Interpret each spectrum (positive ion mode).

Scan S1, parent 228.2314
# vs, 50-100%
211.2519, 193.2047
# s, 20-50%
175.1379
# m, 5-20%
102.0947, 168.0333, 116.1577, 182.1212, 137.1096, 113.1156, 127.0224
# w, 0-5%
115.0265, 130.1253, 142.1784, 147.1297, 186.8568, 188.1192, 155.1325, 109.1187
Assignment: Ion formula probably C14H30NO+. A better scan would help confirm this. Much of the strong signal is not assigned to this ion. Elutes at 9.4 min.

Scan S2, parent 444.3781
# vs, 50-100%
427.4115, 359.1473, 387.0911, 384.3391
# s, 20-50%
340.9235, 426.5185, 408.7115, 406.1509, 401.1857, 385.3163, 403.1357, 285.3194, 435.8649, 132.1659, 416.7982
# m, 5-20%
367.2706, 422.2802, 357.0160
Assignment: Reads as siloxane background ion. A better scan would help confirm this. Elutes at 10.4 min.

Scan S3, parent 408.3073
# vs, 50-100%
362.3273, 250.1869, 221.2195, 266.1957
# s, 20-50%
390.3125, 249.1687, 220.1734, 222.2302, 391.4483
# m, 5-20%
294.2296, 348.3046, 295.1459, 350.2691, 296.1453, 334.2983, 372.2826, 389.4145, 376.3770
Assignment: Ion formula probably C22H43NNaO4+. A better scan would help confirm this. Much of the strong signal is not assigned to this ion. Elutes at 10.4 min.

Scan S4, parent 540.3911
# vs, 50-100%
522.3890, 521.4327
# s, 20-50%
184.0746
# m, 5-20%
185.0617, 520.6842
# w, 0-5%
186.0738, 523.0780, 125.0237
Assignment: Ion formula probably C27H57NO7P+. What was isolated is the M+2 isotope of that ion. Elutes at 10.0 min.

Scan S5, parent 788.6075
# vs, 50-100%
133.0857 [C6H13O3+]
# s, 20-50%
177.1118 [C8H17O4+]
# m, 5-20%
117.0907 [C6H13O2+], 97.1008 [C7H13+], 131.0702 [C6H11O3+], 111.1166 [C8H15+]
# w, 0-5%
221.1384, 175.0958, 135.1015, 99.1166, 313.3093, 125.1322, 161.1166, 269.2824, 127.1482
Assignment: Tentatively CCCCCCCCCCCCCCCCOCCOCCOCCOCCOCCOCCOCCOCCOCCOCCOCCOCCO or a related isomer (C40H82O13, [M+NH4]+). Class: Organooxygen compounds. Elutes at 9.6 min.
Possible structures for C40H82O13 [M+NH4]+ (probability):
  CCCCCCCCCCCCCCCCOCCOCCOCCOCCOCCOCCOCCOCCOCCOCCOCCOCCO (0.58)
  CCCCCCCCC(CCCCCC)COCCOCCOCCOCCOCCOCCOCCOCCOCCOCCOCCOCCO (0.04)
  other (0.38)

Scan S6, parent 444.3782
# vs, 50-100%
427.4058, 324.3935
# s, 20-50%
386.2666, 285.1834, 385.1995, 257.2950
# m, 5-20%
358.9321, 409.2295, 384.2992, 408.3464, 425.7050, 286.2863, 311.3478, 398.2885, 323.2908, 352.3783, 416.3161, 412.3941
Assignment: Ion formula probably C24H50N3O4+. A better scan would help confirm this. Elutes at 9.7 min.

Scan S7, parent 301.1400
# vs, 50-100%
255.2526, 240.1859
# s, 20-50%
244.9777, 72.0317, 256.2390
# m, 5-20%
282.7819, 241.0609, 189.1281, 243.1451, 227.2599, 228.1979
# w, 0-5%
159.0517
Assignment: Ion formula probably C16H22NaO4+. A better scan would help confirm this. Elutes at 9.9 min.

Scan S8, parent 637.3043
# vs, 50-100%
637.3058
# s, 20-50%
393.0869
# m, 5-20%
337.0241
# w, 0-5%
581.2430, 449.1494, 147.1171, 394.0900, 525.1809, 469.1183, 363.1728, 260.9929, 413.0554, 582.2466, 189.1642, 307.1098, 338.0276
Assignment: Precursor loses C4H8 to 581.2430. Small ions: 147.1171 C11H15+. No formula scored well. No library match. Elutes at 9.6 min.

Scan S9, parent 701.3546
# vs, 50-100%
227.0679 [C7H16O6P+], 575.3497 [C33H52O6P+], 401.2085 [C20H34O6P+], 363.1718 [C20H28O4P+], 127.0154 [C2H8O4P+]
# s, 20-50%
245.0937 [C11H18O4P+]
# m, 5-20%
307.1093 [C16H20O4P+], 241.0624 [C11H14O4P+], 197.0573 [C6H14O5P+], 189.0310 [C7H10O4P+], 359.1407 [C20H24O4P+], 419.2346 [C24H36O4P+], 179.0468 [C6H12O4P+]
# w, 0-5%
519.2874 [C29H44O6P+], 101.0594, 251.0461, 303.0780, 415.2029
Assignment: Ion formula probably C35H59O10P2+. Elutes at 8.9 min.

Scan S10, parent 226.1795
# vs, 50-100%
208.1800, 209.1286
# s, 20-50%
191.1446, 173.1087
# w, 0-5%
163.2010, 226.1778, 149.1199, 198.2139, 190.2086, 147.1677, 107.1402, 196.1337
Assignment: The ion is C13H24NO2+. A better scan would help confirm this. Much of the strong signal is not assigned to this ion. Elutes at 9.8 min.

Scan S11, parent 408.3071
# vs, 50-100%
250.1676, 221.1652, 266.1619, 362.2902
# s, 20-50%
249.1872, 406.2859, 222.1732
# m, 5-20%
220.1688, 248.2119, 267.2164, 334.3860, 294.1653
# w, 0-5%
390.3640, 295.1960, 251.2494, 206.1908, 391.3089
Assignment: Ion formula probably C22H43NNaO4+. Another ion of the same compound would help confirm this. Much of the strong signal is not assigned to this ion. Elutes at 9.8 min.

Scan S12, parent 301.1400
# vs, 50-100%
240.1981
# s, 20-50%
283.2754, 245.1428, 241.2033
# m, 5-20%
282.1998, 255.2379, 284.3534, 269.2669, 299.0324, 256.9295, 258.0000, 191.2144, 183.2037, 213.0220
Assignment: The ion is C16H22NaO4+. Another ion of the same compound would help confirm this. Elutes at 10.2 min.

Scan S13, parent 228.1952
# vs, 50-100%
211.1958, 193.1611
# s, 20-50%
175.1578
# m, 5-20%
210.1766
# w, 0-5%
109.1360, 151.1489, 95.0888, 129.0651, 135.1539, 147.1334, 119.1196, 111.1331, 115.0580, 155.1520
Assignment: Ion formula probably C13H26NO2+. Elutes at 9.7 min.

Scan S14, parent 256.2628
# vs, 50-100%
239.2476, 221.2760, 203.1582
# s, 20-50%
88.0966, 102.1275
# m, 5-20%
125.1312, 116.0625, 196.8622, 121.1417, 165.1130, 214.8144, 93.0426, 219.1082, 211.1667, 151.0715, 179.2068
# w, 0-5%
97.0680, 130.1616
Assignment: Ion formula probably C16H34NO+. Much of the strong signal is not assigned to this ion. Elutes at 9.8 min.

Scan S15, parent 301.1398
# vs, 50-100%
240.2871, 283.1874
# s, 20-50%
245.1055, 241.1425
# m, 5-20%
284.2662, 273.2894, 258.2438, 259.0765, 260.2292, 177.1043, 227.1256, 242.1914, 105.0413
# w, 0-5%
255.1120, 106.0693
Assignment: The ion is C16H22NaO4+. Another ion of the same compound would help confirm this. Elutes at 9.4 min.

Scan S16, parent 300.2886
# vs, 50-100%
283.2628 [C18H35O2+ loss of NH3], 300.2890 [C18H38NO2+ precursor]
# s, 20-50%
282.2788 [C18H36NO+ loss of H2O]
# m, 5-20%
95.0851 [C7H11+], 239.2367 [C16H31O+ loss of C2H7NO], 109.1009 [C8H13+]
# w, 0-5%
123.1166 [C9H15+], 97.1006, 137.1321, 221.2263
Assignment: Likely Palmitoylethanolamide, CCCCCCCCCCCCCCCC(=O)NCCO or a close isomer (C18H37NO2, [M+H]+). Class: Organonitrogen compounds. Elutes at 8.9 min.
Possible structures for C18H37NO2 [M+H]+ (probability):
  Palmitoylethanolamide, CCCCCCCCCCCCCCCC(=O)NCCO (0.75)
  2-aminoethyl hexadecanoate, CCCCCCCCCCCCCCCC(=O)OCCN (0.04)
  other (0.21)

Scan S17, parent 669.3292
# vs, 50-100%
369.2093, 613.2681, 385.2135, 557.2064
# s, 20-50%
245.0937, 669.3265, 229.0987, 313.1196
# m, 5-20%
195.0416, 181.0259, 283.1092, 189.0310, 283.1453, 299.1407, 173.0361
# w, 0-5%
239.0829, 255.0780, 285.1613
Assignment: Precursor loses C4H8 to 613.2681. Formula candidates: C34H55O9P2+ (100% of fragment height). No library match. Elutes at 9.2 min.

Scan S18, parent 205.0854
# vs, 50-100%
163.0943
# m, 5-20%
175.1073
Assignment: Ion formula probably C12H13O3+. A better scan would help confirm this. Much of the strong signal is not assigned to this ion. Elutes at 10.0 min.

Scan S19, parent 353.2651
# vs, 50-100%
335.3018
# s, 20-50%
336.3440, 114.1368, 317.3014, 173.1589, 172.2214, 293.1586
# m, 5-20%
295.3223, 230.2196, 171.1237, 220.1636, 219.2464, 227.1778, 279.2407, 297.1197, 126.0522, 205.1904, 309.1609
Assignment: Ion formula probably C19H38NaO4+. Another ion of the same compound would help confirm this. Elutes at 9.6 min.

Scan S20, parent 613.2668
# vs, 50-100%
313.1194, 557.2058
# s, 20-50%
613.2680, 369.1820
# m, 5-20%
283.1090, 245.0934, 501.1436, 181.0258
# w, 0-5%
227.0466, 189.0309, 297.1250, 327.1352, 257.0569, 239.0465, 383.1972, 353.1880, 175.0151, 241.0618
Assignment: Precursor loses C4H8 to 557.2058. Formula candidates: C30H47O9P2+ (100% of fragment height); C35H43NaO6P+ (100% of fragment height). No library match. Elutes at 8.9 min.

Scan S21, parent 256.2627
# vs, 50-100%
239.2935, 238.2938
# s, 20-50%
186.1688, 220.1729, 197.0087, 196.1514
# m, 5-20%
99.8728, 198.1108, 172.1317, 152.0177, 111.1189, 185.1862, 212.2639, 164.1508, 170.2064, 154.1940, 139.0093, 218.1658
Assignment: Ion formula probably C16H34NO+. A better scan would help confirm this. Elutes at 10.3 min.

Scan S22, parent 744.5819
# vs, 50-100%
133.0856 [C6H13O3+]
# s, 20-50%
177.1118 [C8H17O4+]
# m, 5-20%
117.0907 [C6H13O2+], 97.1007 [C7H13+], 111.1165 [C8H15+]
# w, 0-5%
131.0701 [C6H11O3+], 221.1381, 175.0962, 134.0889, 125.1323, 135.1012, 313.3097, 99.1165, 225.2575, 161.1169, 269.2829, 178.1152, 113.1320
Assignment: Tentatively CCCCCCCCCCCCCCCCOCCOCCOCCOCCOCCOCCOCCOCCOCCOCCOCCO or a related isomer (C38H78O12, [M+NH4]+). Class: Organooxygen compounds. Elutes at 9.8 min.
Possible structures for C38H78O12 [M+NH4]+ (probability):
  CCCCCCCCCCCCCCCCOCCOCCOCCOCCOCCOCCOCCOCCOCCOCCOCCO (0.62)
  other (0.38)

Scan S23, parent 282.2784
# vs, 50-100%
282.2790 [C18H36NO+ precursor]
# s, 20-50%
247.2420 [C18H31+ loss of H2O + NH3], 265.2524 [C18H33O+ loss of NH3]
# m, 5-20%
97.1009 [C7H13+], 135.1168 [C10H15+], 149.1324 [C11H17+], 114.0911 [C6H12NO+], 111.1166 [C8H15+], 128.1069 [C7H14NO+], 95.0852 [C7H11+], 163.1480, 109.1010 [C8H13+], 121.1010 [C9H13+], 142.1226 [C8H16NO+], 100.0754 [C5H10NO+]
# w, 0-5%
156.1382 [C9H18NO+], 125.0960 [C8H13O+], 139.1117 [C9H15O+]
Assignment: A weak lead: FA 18:1 amide, C18H35NO, [M+H]+. Elutes at 9.5 min.

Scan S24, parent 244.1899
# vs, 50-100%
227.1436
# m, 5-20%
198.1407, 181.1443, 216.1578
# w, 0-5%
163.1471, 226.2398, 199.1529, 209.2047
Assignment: The ion is C13H26NO3+. A better scan would help confirm this. Much of the strong signal is not assigned to this ion. Elutes at 10.3 min.

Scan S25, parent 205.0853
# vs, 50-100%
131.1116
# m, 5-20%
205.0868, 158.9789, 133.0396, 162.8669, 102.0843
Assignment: Ion formula probably C12H13O3+. Elutes at 9.3 min.

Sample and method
Acquired on: LTQ Velos ETD
Method: lipidomics LC-MS/MS positive mode
Run type: pooled QC
Title: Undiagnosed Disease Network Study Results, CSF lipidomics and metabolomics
